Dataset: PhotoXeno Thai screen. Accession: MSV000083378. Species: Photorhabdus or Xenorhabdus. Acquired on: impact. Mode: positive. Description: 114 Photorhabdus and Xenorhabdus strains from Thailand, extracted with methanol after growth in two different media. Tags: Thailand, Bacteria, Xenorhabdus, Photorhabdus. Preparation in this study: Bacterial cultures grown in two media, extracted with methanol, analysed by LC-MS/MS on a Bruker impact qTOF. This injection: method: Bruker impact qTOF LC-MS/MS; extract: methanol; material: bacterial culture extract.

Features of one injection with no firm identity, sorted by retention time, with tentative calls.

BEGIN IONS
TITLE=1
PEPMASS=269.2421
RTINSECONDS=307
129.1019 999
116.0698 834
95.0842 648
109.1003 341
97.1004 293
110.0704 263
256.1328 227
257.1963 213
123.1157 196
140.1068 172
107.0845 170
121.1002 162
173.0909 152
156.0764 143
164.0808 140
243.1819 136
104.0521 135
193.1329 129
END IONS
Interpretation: No confident formula. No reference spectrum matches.

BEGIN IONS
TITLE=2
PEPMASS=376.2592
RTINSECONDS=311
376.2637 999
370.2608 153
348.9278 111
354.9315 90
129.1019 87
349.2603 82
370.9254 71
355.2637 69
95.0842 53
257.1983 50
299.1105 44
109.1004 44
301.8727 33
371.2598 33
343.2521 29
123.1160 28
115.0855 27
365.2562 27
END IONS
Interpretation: Fragments with one fitting formula: 115.0855 C5H11N2O+. No confident formula. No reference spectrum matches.

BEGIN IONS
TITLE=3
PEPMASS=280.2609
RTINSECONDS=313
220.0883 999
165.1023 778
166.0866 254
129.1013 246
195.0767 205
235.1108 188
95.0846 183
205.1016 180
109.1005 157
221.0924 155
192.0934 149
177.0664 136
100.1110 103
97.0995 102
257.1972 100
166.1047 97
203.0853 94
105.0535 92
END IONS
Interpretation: Fragments with one fitting formula: 100.1110 C6H14N+, 97.0995 C7H13+. No confident formula. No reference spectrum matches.

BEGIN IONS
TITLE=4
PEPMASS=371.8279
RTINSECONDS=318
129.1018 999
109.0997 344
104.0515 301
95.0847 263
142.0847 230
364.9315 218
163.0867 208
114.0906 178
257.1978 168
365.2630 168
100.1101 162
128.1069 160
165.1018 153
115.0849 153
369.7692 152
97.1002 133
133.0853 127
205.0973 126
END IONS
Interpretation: Fragments with one fitting formula: 115.0849 C5H11N2O+, 100.1101 C6H14N+, 97.1002 C7H13+. No confident formula. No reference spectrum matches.

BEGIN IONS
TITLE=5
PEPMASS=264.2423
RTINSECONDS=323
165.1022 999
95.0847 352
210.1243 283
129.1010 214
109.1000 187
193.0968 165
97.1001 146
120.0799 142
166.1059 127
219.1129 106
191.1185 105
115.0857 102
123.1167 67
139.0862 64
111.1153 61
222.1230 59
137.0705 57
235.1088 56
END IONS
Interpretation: Fragments with one fitting formula: 123.1167 C9H15+, 111.1153 C8H15+, 97.1001 C7H13+. No confident formula. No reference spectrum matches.

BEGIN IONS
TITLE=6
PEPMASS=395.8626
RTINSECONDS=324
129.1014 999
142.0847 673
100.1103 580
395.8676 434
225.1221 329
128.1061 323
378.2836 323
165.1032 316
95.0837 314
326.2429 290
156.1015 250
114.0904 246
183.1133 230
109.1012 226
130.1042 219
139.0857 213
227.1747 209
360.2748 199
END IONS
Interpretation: Fragments with one fitting formula: 109.1012 C8H13+, 100.1103 C6H14N+. No confident formula. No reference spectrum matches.

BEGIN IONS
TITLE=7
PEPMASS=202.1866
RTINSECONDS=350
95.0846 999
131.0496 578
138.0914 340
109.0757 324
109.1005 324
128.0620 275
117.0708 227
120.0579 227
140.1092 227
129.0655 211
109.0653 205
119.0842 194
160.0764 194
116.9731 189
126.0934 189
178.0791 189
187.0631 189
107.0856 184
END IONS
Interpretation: No confident formula. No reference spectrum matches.

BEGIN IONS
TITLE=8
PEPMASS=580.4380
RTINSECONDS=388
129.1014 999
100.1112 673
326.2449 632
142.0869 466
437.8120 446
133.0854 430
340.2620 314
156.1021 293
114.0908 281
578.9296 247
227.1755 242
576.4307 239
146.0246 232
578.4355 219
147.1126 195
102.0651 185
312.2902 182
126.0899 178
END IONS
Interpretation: Fragments with one fitting formula: 100.1112 C6H14N+. No confident formula. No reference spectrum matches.

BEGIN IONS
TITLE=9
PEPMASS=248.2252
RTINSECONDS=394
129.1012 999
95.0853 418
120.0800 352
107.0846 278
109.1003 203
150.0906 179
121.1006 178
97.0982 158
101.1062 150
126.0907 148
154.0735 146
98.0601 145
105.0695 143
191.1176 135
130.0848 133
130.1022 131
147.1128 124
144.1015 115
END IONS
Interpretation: No confident formula. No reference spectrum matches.

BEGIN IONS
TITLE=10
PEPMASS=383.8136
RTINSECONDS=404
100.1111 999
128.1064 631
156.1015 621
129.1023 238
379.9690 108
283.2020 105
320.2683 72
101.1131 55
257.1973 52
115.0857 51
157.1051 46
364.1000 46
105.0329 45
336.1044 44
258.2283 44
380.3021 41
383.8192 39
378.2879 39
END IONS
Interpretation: Fragments with one fitting formula: 115.0857 C5H11N2O+, 100.1111 C6H14N+. No confident formula. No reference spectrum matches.

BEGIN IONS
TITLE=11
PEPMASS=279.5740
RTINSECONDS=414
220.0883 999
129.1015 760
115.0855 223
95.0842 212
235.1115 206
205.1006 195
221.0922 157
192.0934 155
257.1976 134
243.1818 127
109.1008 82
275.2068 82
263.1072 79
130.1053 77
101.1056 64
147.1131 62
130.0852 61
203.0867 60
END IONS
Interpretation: No confident formula. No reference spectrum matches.

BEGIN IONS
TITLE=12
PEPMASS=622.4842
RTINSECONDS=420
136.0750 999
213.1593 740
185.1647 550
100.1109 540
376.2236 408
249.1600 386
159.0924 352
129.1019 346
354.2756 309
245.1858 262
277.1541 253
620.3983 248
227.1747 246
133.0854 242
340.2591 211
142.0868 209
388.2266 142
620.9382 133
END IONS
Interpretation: Fragments with one fitting formula: 100.1109 C6H14N+. No confident formula. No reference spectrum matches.

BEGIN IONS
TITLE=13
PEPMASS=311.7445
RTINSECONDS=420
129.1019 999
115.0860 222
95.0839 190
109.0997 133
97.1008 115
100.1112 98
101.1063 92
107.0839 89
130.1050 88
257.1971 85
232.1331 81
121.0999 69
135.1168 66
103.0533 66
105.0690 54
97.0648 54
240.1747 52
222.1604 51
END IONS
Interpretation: Fragments with one fitting formula: 101.1063 C5H13N2+, 100.1112 C6H14N+, 97.1008 C7H13+. No confident formula. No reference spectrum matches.

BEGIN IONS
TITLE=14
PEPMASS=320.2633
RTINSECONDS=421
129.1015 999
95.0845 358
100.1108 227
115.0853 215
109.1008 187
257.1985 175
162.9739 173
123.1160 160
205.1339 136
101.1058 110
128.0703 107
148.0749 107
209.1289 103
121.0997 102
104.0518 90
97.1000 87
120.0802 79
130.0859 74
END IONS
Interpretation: Fragments with one fitting formula: 115.0853 C5H11N2O+, 101.1058 C5H13N2+, 100.1108 C6H14N+, 97.1000 C7H13+. No confident formula. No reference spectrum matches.

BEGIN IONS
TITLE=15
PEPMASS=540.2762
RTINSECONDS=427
285.1233 999
159.0918 771 C10H11N2+
211.1440 735 C11H19N2O2+
302.1498 614
239.1389 507
241.1184 442
116.0697 403 C5H10NO2+
170.0602 276 C11H8NO+
286.1265 162
257.1287 151
114.0541 150 C5H8NO2+
130.0648 130 C9H8N+
303.1540 111
144.0799 110 C10H10N+
427.1980 91
160.0951 89
540.2808 87 precursor
512.2863 84 C27H38N5O5+ (CO lost)
END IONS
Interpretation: Ion C28H38N5O6+, likely [M+H]+ of C28H37N5O6; structure open. Confidence 0.79.

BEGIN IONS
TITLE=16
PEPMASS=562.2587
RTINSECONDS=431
326.2438 999
213.1595 296
439.3275 250
185.1646 201 C10H21N2O+
327.2468 195
196.1329 107 C11H18NO2+
440.3307 65
142.0856 45 C7H12NO2+
114.0904 38
214.1628 37
END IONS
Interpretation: Ion C28H37N5NaO6+, likely [M+Na]+ of C28H37N5O6; structure open. This ion alone may not settle the call. Confidence 0.72.

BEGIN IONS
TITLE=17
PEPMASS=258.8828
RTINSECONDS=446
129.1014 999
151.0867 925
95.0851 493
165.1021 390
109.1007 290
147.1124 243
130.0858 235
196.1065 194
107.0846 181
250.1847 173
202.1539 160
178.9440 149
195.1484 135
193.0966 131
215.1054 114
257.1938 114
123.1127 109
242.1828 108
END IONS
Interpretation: No confident formula. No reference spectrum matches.

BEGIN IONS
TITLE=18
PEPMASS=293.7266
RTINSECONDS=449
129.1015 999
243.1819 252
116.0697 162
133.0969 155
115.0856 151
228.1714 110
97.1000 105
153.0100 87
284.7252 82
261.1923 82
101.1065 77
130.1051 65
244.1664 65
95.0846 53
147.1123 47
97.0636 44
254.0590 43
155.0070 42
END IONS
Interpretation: No confident formula. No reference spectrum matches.

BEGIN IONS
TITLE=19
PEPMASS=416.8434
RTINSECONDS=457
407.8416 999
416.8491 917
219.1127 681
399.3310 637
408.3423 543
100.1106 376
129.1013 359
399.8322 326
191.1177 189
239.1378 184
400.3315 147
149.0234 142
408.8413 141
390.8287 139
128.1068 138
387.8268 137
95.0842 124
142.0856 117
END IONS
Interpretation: Fragments with one fitting formula: 100.1106 C6H14N+. No confident formula. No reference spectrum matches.

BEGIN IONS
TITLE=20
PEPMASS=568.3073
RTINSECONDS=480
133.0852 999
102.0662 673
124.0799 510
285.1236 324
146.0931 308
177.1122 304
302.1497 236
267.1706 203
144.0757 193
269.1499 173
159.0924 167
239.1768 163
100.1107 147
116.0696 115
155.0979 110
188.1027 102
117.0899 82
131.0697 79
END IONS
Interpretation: Fragments with one fitting formula: 116.0696 C5H10NO2+, 100.1107 C6H14N+. No confident formula. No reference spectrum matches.

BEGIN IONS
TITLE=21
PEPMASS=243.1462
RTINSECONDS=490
120.0792 999 C8H10N+ (C7H9NO lost)
98.0597 479 C5H8NO+ (C10H11N lost)
154.0740 262
97.1006 177 C7H13+ (C8H6N2O lost)
203.0824 153
126.0796 133
194.0422 121
105.0414 117
153.0660 117
194.0249 109
241.1766 109
160.9488 89
172.1108 89 C12H14N+ (C3H5NO lost)
118.9993 85
145.0644 85 C10H9O+ (C5H10N2 lost)
95.0482 81 C6H7O+ (C9H12N2 lost)
97.0823 81
100.1106 81 C6H14N+ (C9H5NO lost)
END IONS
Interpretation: Ion formula probably C15H19N2O+. This scan alone may not settle the call. Confidence 0.63.

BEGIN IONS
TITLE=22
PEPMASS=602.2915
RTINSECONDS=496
133.0853 999
354.2753 739
177.1121 534
124.0798 522
102.0663 437 C3H8N3O+
146.0930 378
155.0983 294
221.1382 286
481.3745 210
168.1066 207
199.1253 177
355.2780 150
188.1028 145 C7H14N3O3+
265.1647 136
100.1106 136 C6H14N+
243.1507 135
166.0894 120
117.0905 112 C6H13O2+
END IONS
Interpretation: Ion C33H40N5O6+, likely [M+H]+ of C33H39N5O6; structure open. This scan alone may not settle the call. Confidence 0.71.

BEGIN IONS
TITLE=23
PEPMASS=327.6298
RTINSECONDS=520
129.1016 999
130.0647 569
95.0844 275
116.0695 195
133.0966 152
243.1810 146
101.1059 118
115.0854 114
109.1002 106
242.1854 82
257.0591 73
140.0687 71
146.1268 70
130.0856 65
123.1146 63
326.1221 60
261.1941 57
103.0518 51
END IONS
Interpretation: Fragments with one fitting formula: 116.0695 C5H10NO2+, 115.0854 C5H11N2O+, 101.1059 C5H13N2+. No confident formula. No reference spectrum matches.

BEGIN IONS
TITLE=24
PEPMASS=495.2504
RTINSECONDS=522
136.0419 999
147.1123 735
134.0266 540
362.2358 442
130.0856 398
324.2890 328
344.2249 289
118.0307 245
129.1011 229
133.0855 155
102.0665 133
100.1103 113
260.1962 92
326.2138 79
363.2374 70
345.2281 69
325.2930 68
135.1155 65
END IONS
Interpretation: Fragments with one fitting formula: 100.1103 C6H14N+. No confident formula. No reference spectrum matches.

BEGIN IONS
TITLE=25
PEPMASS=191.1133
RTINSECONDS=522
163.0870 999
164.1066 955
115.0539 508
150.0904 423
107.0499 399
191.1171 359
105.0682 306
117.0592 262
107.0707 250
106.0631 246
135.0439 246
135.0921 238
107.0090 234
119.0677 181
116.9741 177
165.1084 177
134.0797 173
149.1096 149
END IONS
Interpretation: Fragments with one fitting formula: 134.0797 C5H12NO3+, 119.0677 C5H11O3+. No confident formula. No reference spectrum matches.
